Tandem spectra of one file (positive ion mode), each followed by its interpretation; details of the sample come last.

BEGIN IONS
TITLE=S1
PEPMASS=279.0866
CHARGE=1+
111.044 39 C6H7O2+ (loss of C8H8O4)
147.092 100
149.024 15 C8H5O3+ (loss of C6H10O3)
149.060 6 C9H9O2+ (loss of C5H6O4)
163.076 6 C10H11O2+ (loss of C4H4O4)
191.070 18 C11H11O3+ (loss of C3H4O3)
193.050 5 C10H9O4+ (loss of C4H6O2)
195.065 4 C10H11O4+ (loss of C4H4O2)
219.066 53 C12H11O4+ (loss of C2H4O2)
221.045 26 C11H9O5+ (loss of C3H6O)
233.080 6 C13H13O4+ (loss of CH2O2)
233.130 3
234.113 4
247.108 12
261.076 19 C14H13O5+ (loss of H2O)
261.124 8
262.108 3
279.087 80 C14H15O6+ precursor
END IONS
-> Best ion formula, uncertain: C14H15O6+. Confidence 0.75. Retention time: 3.0 min.

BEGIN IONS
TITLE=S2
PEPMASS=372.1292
89.060 52 C4H9O2+
133.086 44 C6H13O3+
195.123 26
231.102 31 C14H15O3+ (loss of C2H7NO6)
245.081 28 C14H13O4+ (loss of C2H9NO5)
245.118 29 C15H17O3+ (loss of CH5NO6)
263.090 26
273.076 33 C15H13O5+ (loss of CH9NO4)
273.112 53
291.087 51 C15H15O6+ (loss of CH7NO3)
291.123 53
301.107 37
309.098 50 C15H17O7+ (loss of CH5NO2)
309.136 29
319.082 60 C16H15O7+ (loss of 2 H2O + NH3)
319.118 77
327.161 27
337.093 97 C16H17O8+ (loss of H2O + NH3)
337.130 100
354.115 25
355.099 63
355.144 55
END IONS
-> Ion formula C16H22NO9+; adduct and structure open. Confidence 1.00. Retention time: 2.8 min.

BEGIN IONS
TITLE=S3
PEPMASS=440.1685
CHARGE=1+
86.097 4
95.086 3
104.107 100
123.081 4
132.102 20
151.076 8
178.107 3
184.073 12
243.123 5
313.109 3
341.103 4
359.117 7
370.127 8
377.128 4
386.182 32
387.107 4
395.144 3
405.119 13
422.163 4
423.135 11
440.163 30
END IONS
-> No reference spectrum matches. Formula: undetermined. Low-mass fragments fit 151.076 C9H11O2+, 132.102 C6H14NO2+, 104.107 C5H14NO+. Retention time: 2.6 min.

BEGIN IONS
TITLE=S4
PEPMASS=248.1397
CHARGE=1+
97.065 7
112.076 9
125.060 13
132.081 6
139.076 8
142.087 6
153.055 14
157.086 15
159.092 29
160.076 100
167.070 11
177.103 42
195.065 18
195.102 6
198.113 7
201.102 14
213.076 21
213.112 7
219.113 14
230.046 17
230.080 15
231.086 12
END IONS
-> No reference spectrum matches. Formula candidates: C13H18N3O2+, score 0.33. Low-mass fragments fit 159.092 C10H11N2+, 142.087 C7H12NO2+, 139.076 C8H11O2+, 132.081 C9H10N+, 125.060 C7H9O2+, 112.076 C6H10NO+, 97.065 C6H9O+. Retention time: 2.6 min.

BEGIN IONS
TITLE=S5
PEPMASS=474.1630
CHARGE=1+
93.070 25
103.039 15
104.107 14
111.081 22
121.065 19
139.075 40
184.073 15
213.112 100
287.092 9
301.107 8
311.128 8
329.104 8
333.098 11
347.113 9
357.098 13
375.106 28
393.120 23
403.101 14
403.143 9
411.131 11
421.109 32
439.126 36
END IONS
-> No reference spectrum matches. Formula: undetermined. Losses from the precursor: H2O + NH3 to 439.126. Low-mass fragments fit 139.075 C8H11O2+, 121.065 C8H9O+, 111.081 C7H11O+, 104.107 C5H14NO+, 103.039 C4H7O3+, 93.070 C7H9+. Retention time: 2.9 min.

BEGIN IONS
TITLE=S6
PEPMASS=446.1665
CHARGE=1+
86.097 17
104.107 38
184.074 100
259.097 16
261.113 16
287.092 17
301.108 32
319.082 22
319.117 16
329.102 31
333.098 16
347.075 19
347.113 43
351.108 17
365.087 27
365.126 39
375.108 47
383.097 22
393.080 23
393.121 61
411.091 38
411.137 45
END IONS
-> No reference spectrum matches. Formula: undetermined. Low-mass fragments fit 104.107 C5H14NO+, 86.097 C5H12N+. Retention time: 2.7 min.

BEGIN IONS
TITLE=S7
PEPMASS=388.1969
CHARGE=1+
86.097 5
104.107 100
132.102 28
178.108 3
289.108 4 C16H17O5+ (loss of C2H13NO3)
307.082 3
307.118 4 C16H19O6+ (loss of C2H11NO2)
317.103 3
325.093 3
335.114 6
353.086 4
353.124 7
371.136 3
388.198 77 C18H30NO8+ precursor
END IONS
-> Best ion formula, uncertain: C18H30NO8+. This spectrum alone may not be enough to confirm it. Confidence 0.80. Retention time: 2.8 min.

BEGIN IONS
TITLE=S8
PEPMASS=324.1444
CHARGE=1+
99.044 4 C5H7O2+
111.044 17 C6H7O2+
164.094 13
191.070 6 C11H11O3+ (loss of C5H11NO3)
218.119 3
219.066 21 C12H11O4+ (loss of C4H11NO2)
221.045 10 C11H9O5+ (loss of C5H13NO)
232.097 4
261.076 8 C14H13O5+ (loss of C2H9NO)
261.121 4
278.103 5 C14H16NO5+ (loss of C2H6O)
279.087 100 C14H15O6+ (loss of C2H7N)
279.131 10
288.088 3
292.119 4
306.100 9
306.136 8
306.172 3
307.129 18
324.145 21 C16H22NO6+ precursor
END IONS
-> Best ion formula, uncertain: C16H22NO6+. Confidence 0.88. Retention time: 3.0 min.

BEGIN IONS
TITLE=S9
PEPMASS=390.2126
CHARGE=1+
86.097 4
104.107 100
132.102 24
178.108 5 C7H16NO4+
309.098 3
337.092 4
355.104 5
390.213 86 C18H32NO8+ precursor
END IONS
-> Best ion formula, uncertain: C18H32NO8+. This spectrum alone may not be enough to confirm it. Confidence 0.63. Retention time: 2.7 min.

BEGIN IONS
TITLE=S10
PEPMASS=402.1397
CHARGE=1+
89.060 45 C4H9O2+
133.086 45 C6H13O3+
201.092 14 C13H13O2+
231.102 13 C14H15O3+ (loss of C3H9NO7)
239.149 100
243.101 14 C15H15O3+ (loss of C2H9NO7)
259.097 15 C15H15O4+ (loss of C2H9NO6)
275.092 28 C15H15O5+ (loss of C2H9NO5)
285.113 14
293.103 16 C15H17O6+ (loss of C2H7NO4)
303.087 27 C16H15O6+ (loss of CH9NO4)
303.123 34
321.097 55 C16H17O7+ (loss of CH7NO3)
321.135 29
331.081 16 C17H15O7+ (loss of H9NO3)
331.118 30
339.108 32 C16H19O8+ (loss of CH5NO2)
349.092 50 C17H17O8+ (loss of 2 H2O + NH3)
349.129 50
367.103 68 C17H19O9+ (loss of H2O + NH3)
367.140 42
385.109 31
END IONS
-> Likely formula C17H20O10 ([M+NH4]+, ion C17H24NO10+). Confidence 0.97. Retention time: 2.9 min.

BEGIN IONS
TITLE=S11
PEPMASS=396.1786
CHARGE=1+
86.097 17 C5H12N+
104.107 100 C5H14NO+
125.000 7 C2H6O4P+
184.074 83 C5H15NO4P+
378.166 5
379.146 3
396.178 31 C16H31NO8P+ precursor
END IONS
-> Tentatively the lipid LPC 8:2;O (C16H30NO8P, [M+H]+). Confidence 0.77. Retention time: 3.0 min.

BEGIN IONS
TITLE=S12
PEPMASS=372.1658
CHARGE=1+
89.060 55 C4H9O2+
133.086 42 C6H13O3+
195.124 31 C8H19O5+ (loss of C9H7NO3)
227.107 25 C15H15O2+ (loss of C2H11NO6)
229.087 25 C14H13O3+ (loss of C3H13NO5)
245.081 25 C14H13O4+ (loss of C3H13NO4)
245.118 24 C15H17O3+ (loss of C2H9NO5)
273.077 25 C15H13O5+ (loss of C2H13NO3)
273.112 57 C16H17O4+ (loss of CH9NO4)
291.087 64 C15H15O6+ (loss of C2H11NO2)
291.123 49 C16H19O5+ (loss of CH7NO3)
301.107 34 C17H17O5+ (loss of H9NO3)
309.098 51 C15H17O7+ (loss of C2H9NO)
309.136 29
319.082 53
319.119 74 C17H19O6+ (loss of 2 H2O + NH3)
327.202 37
337.093 100
337.130 92
354.114 30
355.100 59
355.146 48
END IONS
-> Likely formula C17H22O8 ([M+NH4]+, ion C17H26NO8+). Confidence 0.97. Retention time: 2.8 min.

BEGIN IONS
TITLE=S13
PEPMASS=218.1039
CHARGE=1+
85.029 1 C4H5O2+ (loss of C5H11NO3)
97.065 2 C6H9O+ (loss of C3H7NO4)
98.060 1 C5H8NO+ (loss of C4H8O4)
111.044 1 C6H7O2+ (loss of C3H9NO3)
126.055 1 C6H8NO2+ (loss of C3H8O3)
137.060 17 C8H9O2+ (loss of CH7NO3)
137.096 1
140.071 2 C7H10NO2+ (loss of C2H6O3)
141.054 2 C7H9O3+ (loss of C2H7NO2)
155.070 2 C8H11O3+ (loss of CH5NO2)
155.107 1
158.081 2 C7H12NO3+ (loss of C2H4O2)
165.055 2 C9H9O3+ (loss of 2 H2O + NH3)
165.091 1
168.066 2 C8H10NO3+ (loss of CH6O2)
169.049 2 C8H9O4+ (loss of CH7NO)
173.071 2
183.066 6 C9H11O4+ (loss of H2O + NH3)
183.101 2
200.091 2
203.080 8
218.104 100 C9H16NO5+ precursor
END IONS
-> Best ion formula, uncertain: C9H16NO5+. Confidence 0.89. Retention time: 2.6 min.

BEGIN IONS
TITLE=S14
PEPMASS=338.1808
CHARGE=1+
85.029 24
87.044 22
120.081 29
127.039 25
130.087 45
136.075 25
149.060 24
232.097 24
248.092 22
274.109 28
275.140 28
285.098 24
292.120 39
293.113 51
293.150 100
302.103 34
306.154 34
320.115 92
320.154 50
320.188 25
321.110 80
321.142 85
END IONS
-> Best ion formula, uncertain: C14H28NO8+. This spectrum alone may not be enough to confirm it. Retention time: 2.5 min.

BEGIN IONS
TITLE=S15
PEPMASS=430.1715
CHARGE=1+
85.065 9 C5H9O+
95.049 10 C6H7O+
103.039 54 C4H7O3+
113.060 24 C6H9O2+
127.039 10 C6H7O3+
169.086 9 C9H13O3+
184.074 8
187.097 100 C9H15O4+
257.100 15
285.113 8 C17H17O4+ (loss of C2H11NO6)
313.107 7 C18H17O5+ (loss of CH11NO5)
331.145 30
349.091 8
349.131 14
359.114 12 C19H19O7+ (loss of H9NO3)
367.098 10
367.144 9
377.080 11
377.125 22
395.096 13
395.139 26
413.152 7
END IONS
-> Likely formula C19H24O10 ([M+NH4]+, ion C19H28NO10+). Confidence 0.86. Retention time: 3.1 min.

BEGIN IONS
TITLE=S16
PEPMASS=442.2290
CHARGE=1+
93.070 14 C7H9+
95.086 5 C7H11+
107.086 4 C8H11+
111.044 3
111.081 9 C7H11O+
125.096 8 C8H13O+
139.075 36 C8H11O2+
153.091 3
184.073 5
213.112 17 C11H17O4+
227.127 7 C12H19O4+
245.139 100 C12H21O5+ (loss of C6H15NO6)
343.118 6
361.088 4
361.131 6
379.144 4
389.124 6
407.096 5
407.143 10
425.155 5
END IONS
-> Likely formula C18H32O11 ([M+NH4]+, ion C18H36NO11+). Confidence 0.82. Retention time: 3.1 min.

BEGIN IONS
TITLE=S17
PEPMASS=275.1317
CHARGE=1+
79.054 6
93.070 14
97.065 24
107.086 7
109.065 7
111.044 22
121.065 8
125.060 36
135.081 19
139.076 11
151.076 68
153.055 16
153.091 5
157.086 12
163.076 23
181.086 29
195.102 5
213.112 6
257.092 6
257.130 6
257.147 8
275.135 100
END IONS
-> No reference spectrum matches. Formula candidates: C13H23O4S+, score 0.53. The first would be C13H22O4S as [M+H]+. Under C13H23O4S+: fragment formulas: 213.112 C11H17O4+, 195.102 C11H15O3+, 181.086 C10H13O3+, 163.076 C10H11O2+, 157.086 C8H13O3+, 153.091 C9H13O2+, 153.055 C8H9O3+, 151.076 C9H11O2+, 139.076 C8H11O2+, 135.081 C9H11O+, 125.060 C7H9O2+, 121.065 C8H9O+, 111.044 C6H7O2+, 109.065 C7H9O+, 107.086 C8H11+, 97.065 C6H9O+, 93.070 C7H9+, 79.054 C6H7+. Retention time: 2.5 min.

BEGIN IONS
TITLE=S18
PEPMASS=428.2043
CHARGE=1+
86.097 17 C5H12N+
104.107 56 C5H14NO+
111.044 3
125.000 7 C2H6O4P+
184.074 100 C5H15NO4P+
283.095 3
287.092 3
301.108 6
329.102 8
347.077 3
347.113 9
357.098 4
357.134 4
365.124 5
375.106 11
375.145 4
393.082 3
393.119 18
396.179 4
410.191 3
411.130 10
428.209 16 C17H35NO9P+ precursor
END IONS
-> Probably LPC 9:1;O2, C17H34NO9P, as [M+H]+. Confidence 0.80. Retention time: 2.7 min.

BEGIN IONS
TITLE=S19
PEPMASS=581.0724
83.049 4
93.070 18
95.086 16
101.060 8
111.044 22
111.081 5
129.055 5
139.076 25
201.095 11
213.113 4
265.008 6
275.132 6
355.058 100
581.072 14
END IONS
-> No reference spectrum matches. Formula: undetermined. Low-mass fragments fit 139.076 C8H11O2+, 129.055 C6H9O3+, 111.081 C7H11O+, 111.044 C6H7O2+, 101.060 C5H9O2+, 95.086 C7H11+, 93.070 C7H9+. Retention time: 2.6 min.

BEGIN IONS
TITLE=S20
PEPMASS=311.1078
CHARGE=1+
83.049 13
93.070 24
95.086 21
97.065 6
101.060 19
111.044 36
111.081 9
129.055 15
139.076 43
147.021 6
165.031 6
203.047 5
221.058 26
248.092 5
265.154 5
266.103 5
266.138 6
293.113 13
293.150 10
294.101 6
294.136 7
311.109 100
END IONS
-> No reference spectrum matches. Formula: undetermined. Low-mass fragments fit 139.076 C8H11O2+, 129.055 C6H9O3+, 111.081 C7H11O+, 111.044 C6H7O2+, 101.060 C5H9O2+, 97.065 C6H9O+, 95.086 C7H11+, 93.070 C7H9+, 83.049 C5H7O+. Retention time: 2.9 min.

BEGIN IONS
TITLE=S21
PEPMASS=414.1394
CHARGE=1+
101.060 40 C5H9O2+
111.044 18 C6H7O2+
184.074 18 C9H12O4+•
243.102 18 C15H15O3+ (loss of C3H9NO7)
245.082 21 C14H13O4+ (loss of C4H11NO6)
255.102 22 C16H15O3+ (loss of C2H9NO7)
271.097 19 C16H15O4+ (loss of C2H9NO6)
287.092 25 C16H15O5+ (loss of C2H9NO5)
305.103 31 C16H17O6+ (loss of C2H7NO4)
315.087 32 C17H15O6+ (loss of CH9NO4)
315.124 24
333.098 42
343.082 15 C18H15O7+ (loss of H9NO3)
351.107 30 C17H19O8+ (loss of CH5NO2)
361.089 46
361.131 38
369.129 18
379.101 100
379.150 28
396.129 20 C18H22NO9+ (loss of H2O)
397.112 59
414.139 29 C18H24NO10+ precursor
END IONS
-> Ion formula C18H24NO10+; adduct and structure open. Confidence 0.99. Retention time: 2.4 min.

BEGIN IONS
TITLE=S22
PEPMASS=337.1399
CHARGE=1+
111.044 7 C6H7O2+
124.076 7 C7H10NO+
136.076 9 C8H10NO+
138.092 7 C8H12NO+ (loss of C8H9NO5)
259.106 8
273.121 7 C12H19NO6+•
274.107 8 C15H16NO4+ (loss of CH5NO2)
275.138 6
277.118 10 C14H17N2O4+ (loss of C2H4O2)
287.103 7 C15H15N2O4+ (loss of CH6O2)
291.133 18
292.119 8 C15H18NO5+ (loss of CH3NO)
301.117 12
302.103 7 C16H16NO5+ (loss of H2O + NH3)
305.114 19 C15H17N2O5+ (loss of CH4O)
305.149 8
319.091 8
319.129 50 C16H19N2O5+ (loss of H2O)
319.166 13
320.111 15
320.155 7
337.139 100 C16H21N2O6+ precursor
END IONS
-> Best ion formula, uncertain: C16H21N2O6+. Confidence 0.90. Retention time: 3.0 min.

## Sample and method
Source given for the study: Ocean Environmental Samples
Acquired on: Q Exactive
Study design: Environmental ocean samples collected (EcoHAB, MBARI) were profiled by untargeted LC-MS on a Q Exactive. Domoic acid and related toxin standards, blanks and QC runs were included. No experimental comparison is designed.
Method: Q Exactive
Project: 220420 EcoHABMBARI0421 EnvMetabOrbi
Accession: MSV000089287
